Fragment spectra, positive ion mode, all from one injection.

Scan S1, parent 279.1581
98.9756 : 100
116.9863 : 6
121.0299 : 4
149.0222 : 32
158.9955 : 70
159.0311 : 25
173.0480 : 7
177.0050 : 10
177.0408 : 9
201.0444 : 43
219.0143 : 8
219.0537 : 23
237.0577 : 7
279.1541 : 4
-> Probably not a sample metabolite as such: calcium adduct ion, CaC10H27N2O4+. Confidence 0.73. Retention time: 3.4 min.

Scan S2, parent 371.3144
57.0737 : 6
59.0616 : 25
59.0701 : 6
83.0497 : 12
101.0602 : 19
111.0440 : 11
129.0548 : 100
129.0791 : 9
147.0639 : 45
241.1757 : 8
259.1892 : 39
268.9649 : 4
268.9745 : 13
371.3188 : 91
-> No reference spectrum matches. No formula scored well. Low-mass fragments fit 129.0548 C6H9O3+, 101.0602 C5H9O2+, 83.0497 C5H7O+. Retention time: 3.5 min.

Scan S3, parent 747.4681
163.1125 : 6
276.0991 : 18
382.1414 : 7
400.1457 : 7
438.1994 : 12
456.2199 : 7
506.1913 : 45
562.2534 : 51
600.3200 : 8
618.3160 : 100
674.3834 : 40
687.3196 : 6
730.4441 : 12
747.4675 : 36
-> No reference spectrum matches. No formula scored well. Losses from the precursor: NH3 to 730.4441. Low-mass fragments fit 163.1125 C11H15O+. Retention time: 3.5 min.

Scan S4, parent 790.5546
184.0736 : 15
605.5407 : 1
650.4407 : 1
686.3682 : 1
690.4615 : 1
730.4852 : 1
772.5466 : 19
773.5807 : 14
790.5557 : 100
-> Tentative composition C42H81NO10P+. Class: Glycerophospholipids. Confidence 0.90. Retention time: 3.6 min.
Annotated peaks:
  790.5557 C42H81NO10P+ precursor
  772.5466 C42H79NO9P+ (H2O lost)
  650.4407 C33H65NO9P+
  184.0736 C5H15NO4P+

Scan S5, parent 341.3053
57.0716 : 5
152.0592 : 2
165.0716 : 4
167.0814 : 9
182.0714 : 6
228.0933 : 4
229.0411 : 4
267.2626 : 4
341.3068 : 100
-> Tentative composition C21H41O3+. This scan alone may not settle the call. Retention time: 3.6 min.

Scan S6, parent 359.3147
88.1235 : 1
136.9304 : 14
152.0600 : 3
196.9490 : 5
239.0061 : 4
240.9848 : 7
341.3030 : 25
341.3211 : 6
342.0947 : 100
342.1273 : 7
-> Ion formula C21H43O4+; adduct and structure open. This scan alone may not settle the call. Much of the strong signal is not assigned to this ion. Retention time: 3.6 min.

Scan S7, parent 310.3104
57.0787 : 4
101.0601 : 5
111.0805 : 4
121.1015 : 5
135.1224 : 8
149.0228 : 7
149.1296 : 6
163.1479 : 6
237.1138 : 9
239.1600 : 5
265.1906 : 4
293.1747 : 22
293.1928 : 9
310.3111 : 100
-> Tentative composition C20H40NO+. This scan alone may not settle the call. Retention time: 3.7 min.

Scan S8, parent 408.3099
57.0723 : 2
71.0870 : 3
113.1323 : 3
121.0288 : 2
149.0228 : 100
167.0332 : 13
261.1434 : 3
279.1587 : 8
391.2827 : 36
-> C24H42NO4+; most likely C24H38O4 as [M+NH4]+. No structure assigned. Class: Benzene and substituted derivatives. Confidence 0.87. Retention time: 3.7 min.
Annotated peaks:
  391.2827 C24H39O4+ (NH3 lost)
  279.1587 C16H23O4+
  167.0332 C8H7O4+
  149.0228 C8H5O3+
Chance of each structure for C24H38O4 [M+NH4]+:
  Bis(2-ethylhexyl) terephthalate, CCCCC(CC)COC(=O)c1ccc(C(=O)OCC(CC)CCCC)cc1, p=30%
  bis(2-ethylhexyl) benzene-1,3-dicarboxylate, CCCCC(CC)COC(=O)c1cccc(C(=O)OCC(CC)CCCC)c1, p=9%
  dioctyl benzene-1,4-dicarboxylate, CCCCCCCCOC(=O)c1ccc(C(=O)OCCCCCCCC)cc1, p=6%
  bis(6-methylheptyl) benzene-1,3-dicarboxylate, CC(C)CCCCCOC(=O)c1cccc(C(=O)OCCCCCC(C)C)c1, p=4%
  dioctyl benzene-1,3-dicarboxylate, CCCCCCCCOC(=O)c1cccc(C(=O)OCCCCCCCC)c1, p=4%
  something else, p=47%

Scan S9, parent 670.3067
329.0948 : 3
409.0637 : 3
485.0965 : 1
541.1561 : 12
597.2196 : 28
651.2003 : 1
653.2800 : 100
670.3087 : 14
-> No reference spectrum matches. Formula candidates: C32H48NO14+, score 0.75. If right, neutral C32H44O14, [M+NH4]+. Assuming C32H48NO14+: peaks explained: 653.2800 C32H45O14+, 597.2196 C28H37O14+, 541.1561 C24H29O14+. Losses from the precursor: NH3 to 653.2800. Retention time: 3.7 min.

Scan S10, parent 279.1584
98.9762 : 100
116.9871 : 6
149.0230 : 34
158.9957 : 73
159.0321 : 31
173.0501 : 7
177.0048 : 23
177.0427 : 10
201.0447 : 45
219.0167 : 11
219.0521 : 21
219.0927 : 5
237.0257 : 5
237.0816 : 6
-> Probably not a sample metabolite as such: calcium adduct ion, CaC10H27N2O4+. Confidence 0.73. Retention time: 3.8 min.

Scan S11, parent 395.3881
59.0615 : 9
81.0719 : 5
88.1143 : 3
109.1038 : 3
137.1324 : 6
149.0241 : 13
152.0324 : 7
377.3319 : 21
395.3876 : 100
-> Tentative composition C26H51O2+. This scan alone may not settle the call. Retention time: 3.8 min.

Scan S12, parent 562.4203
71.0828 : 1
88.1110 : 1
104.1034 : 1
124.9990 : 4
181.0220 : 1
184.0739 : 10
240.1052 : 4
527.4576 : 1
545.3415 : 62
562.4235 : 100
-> Tentative composition C30H61NO6P+. This scan alone may not settle the call. Retention time: 3.8 min.

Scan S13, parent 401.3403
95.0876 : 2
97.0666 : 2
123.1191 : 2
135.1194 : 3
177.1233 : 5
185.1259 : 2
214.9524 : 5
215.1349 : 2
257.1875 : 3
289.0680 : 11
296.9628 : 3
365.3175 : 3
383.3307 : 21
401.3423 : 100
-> C27H45O2+; most likely C27H44O2 as [M+H]+. No structure assigned. Retention time: 3.8 min.

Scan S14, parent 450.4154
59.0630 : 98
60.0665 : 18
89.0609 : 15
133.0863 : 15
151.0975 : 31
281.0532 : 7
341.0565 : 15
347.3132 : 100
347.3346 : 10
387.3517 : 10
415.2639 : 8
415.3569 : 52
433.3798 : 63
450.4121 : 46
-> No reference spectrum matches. No formula scored well. Low-mass fragments fit 133.0863 C6H13O3+. Retention time: 3.8 min.

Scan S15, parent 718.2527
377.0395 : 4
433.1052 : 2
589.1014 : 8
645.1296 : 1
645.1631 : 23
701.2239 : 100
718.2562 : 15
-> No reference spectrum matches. Formula candidates: C29H45NNaO18+, score 0.43. Losses from the precursor: NH3 to 701.2239. Retention time: 3.9 min.

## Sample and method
Species: Homo sapiens
Run details: clinical group: control; material: plasma
Title: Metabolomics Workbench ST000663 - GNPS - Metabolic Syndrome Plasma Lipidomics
